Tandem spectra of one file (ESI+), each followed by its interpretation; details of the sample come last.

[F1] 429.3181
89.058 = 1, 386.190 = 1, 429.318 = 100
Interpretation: Ion formula probably C24H45O6+. Possibly formed in the source. Confidence 0.52. RT = 6.9 min

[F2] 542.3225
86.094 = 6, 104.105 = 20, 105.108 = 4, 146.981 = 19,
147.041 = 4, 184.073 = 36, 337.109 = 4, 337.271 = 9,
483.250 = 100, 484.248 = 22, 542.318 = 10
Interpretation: The ion is C26H50NNaO7P+. RT = 6.1 min

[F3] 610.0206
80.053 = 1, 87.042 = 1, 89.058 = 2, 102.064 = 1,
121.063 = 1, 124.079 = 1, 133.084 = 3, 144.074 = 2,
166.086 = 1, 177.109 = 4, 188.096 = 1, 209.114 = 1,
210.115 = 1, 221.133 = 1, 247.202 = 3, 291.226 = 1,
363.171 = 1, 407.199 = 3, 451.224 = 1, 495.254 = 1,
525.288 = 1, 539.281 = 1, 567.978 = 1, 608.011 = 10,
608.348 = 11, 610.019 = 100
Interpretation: Low-mass fragments fit 89.058 C4H9O2+, 87.042 C4H7O2+. Commonly read as 89.058 (polyethylene glycol unit), though other structures fit. RT = 6.6 min

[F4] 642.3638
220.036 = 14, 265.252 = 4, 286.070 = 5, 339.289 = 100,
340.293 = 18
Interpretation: Tentative formulas, best first: C36H52NO9+ (87% of fragment height). RT = 6.1 min

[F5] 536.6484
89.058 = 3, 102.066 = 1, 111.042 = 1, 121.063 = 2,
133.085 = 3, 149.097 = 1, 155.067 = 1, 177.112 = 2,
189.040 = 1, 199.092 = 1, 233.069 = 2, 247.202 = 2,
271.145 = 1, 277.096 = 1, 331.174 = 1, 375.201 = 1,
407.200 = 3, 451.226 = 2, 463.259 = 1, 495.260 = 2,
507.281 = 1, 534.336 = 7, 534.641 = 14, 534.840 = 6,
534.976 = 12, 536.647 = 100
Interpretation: Likely inorganic or metal-containing ion. This scan alone may not settle the call. Confidence 0.69. RT = 6.7 min

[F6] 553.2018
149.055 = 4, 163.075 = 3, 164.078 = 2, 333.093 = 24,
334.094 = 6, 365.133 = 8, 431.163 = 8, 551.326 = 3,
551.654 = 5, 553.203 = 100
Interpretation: Ion formula probably C28H34NaO10+. This scan alone may not settle the call. Confidence 0.65. RT = 6.6 min.
Possible structures for C28H34O10 [M+Na]+ (probability): bis[2-(2-benzoyloxyethoxy)ethyl] hexanedioate, O=C(CCCCC(=O)OCCOCCOC(=O)c1ccccc1)OCCOCCOC(=O)c1ccccc1, p=0.34 | something else, p=0.66
Peak assignments: m/z 149.055 C7H10NaO2+ | m/z 163.075 C10H11O2+ | m/z 553.203 C28H34NaO10+ precursor

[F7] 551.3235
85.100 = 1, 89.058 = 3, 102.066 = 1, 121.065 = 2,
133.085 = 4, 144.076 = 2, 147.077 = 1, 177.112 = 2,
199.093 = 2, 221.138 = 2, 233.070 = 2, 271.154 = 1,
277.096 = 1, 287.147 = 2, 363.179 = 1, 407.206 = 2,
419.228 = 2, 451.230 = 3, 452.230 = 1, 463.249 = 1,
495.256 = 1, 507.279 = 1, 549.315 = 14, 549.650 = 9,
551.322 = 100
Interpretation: Low-mass fragments fit 89.058 C4H9O2+, 85.100 C6H13+. Commonly read as 89.058 (polyethylene glycol unit), though other structures fit. RT = 6.7 min

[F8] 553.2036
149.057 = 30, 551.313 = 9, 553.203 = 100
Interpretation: Ion formula probably C28H34NaO10+. This scan alone may not settle the call. Confidence 0.73. RT = 6.5 min.
Possible structures for C28H34O10 [M+Na]+ (probability): bis[2-(2-benzoyloxyethoxy)ethyl] hexanedioate, O=C(CCCCC(=O)OCCOCCOC(=O)c1ccccc1)OCCOCCOC(=O)c1ccccc1, p=0.34 | something else, p=0.66

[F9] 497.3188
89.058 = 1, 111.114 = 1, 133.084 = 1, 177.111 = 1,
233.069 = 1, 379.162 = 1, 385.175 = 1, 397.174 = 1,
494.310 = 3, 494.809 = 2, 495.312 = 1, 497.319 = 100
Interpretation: Low-mass fragments fit 111.114 C8H15+, 89.058 C4H9O2+. Commonly read as 89.058 (polyethylene glycol unit), though other structures fit. RT = 6.9 min

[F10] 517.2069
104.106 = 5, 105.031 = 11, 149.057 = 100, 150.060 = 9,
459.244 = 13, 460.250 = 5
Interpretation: Ion formula probably C27H33O10+. This scan alone may not settle the call. Confidence 0.75. RT = 6.3 min.
Possible structures for C27H32O10 [M+H]+ (probability): O=C(CCCC(=O)OCCOCCOC(=O)c1ccccc1)OCCOCCOC(=O)c1ccccc1 (in silico), p=0.11 | something else, p=0.89
Peak assignments: m/z 105.031 C7H5O+ | m/z 149.057 C9H9O2+

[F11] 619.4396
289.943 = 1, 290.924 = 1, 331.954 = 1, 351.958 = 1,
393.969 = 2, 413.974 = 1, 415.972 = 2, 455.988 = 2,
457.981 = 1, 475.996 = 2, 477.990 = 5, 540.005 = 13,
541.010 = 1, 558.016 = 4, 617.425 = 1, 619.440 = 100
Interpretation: Ion formula probably C31H64NaO10+. This ion alone may not settle the call. RT = 7.0 min

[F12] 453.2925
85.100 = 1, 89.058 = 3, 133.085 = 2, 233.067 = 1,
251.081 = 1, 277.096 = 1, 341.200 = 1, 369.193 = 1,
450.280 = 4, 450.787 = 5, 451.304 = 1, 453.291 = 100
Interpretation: Low-mass fragments fit 89.058 C4H9O2+, 85.100 C6H13+. Commonly read as 89.058 (polyethylene glycol unit), though other structures fit. RT = 7.0 min

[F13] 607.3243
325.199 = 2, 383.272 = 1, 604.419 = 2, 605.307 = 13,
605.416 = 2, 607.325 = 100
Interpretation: Ion formula probably C34H48NaO8+. This scan alone may not settle the call. RT = 7.2 min

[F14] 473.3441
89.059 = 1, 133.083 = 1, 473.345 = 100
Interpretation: Ion formula probably C24H50NaO7+. This scan alone may not settle the call. Confidence 0.73. RT = 6.9 min.
Possible structures for C24H50O7 [M+Na]+ (probability): Hexaethylene glycol monododecyl ether, CCCCCCCCCCCCOCCOCCOCCOCCOCCOCCO, p=0.34 | something else, p=0.66

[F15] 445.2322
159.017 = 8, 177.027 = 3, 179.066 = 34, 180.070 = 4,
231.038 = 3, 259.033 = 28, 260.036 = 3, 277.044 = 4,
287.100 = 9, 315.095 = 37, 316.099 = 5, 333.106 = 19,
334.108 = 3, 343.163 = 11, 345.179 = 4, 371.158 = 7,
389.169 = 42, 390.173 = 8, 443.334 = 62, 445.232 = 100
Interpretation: Ion formula probably C20H39NaO7P+. Confidence 0.90. RT = 7.3 min.
Peak assignments: m/z 159.017 C4H9NaO3P+ | m/z 259.033 C8H13NaO6P+ | m/z 277.044 C8H15NaO7P+ | m/z 287.100 C11H21NaO5P+ | m/z 315.095 C12H21NaO6P+ | m/z 333.106 C12H23NaO7P+ | m/z 371.158 C16H29NaO6P+ loss of C4H10O | m/z 389.169 C16H31NaO7P+ loss of C4H8 | m/z 445.232 C20H39NaO7P+ precursor

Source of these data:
Organism: Homo sapiens
Acquired on: maXis
Preparation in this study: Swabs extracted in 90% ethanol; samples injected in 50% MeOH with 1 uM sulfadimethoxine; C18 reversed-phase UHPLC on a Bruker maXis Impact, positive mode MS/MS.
Treatment: before probiotic supplement
Method: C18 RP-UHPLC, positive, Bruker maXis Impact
Material: vaginal swab
Clinical group: pregnant
Data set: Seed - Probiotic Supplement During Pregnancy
Tags: vaginal swabs, rectal swabs, urine, probiotic, pregnant
